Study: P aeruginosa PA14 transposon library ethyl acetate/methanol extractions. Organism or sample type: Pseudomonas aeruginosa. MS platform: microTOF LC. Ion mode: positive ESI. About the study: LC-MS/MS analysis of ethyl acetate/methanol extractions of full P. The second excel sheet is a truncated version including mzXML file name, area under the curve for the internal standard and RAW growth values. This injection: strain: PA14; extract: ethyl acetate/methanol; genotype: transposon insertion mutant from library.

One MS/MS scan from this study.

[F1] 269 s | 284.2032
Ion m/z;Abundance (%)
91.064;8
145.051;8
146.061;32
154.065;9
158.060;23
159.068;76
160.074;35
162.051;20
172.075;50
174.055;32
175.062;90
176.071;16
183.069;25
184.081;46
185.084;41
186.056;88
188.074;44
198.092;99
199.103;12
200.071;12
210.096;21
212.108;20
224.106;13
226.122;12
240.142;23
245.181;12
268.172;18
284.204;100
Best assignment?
Ion C19H26NO+, likely [M+H]+ of C19H25NO; structure open.
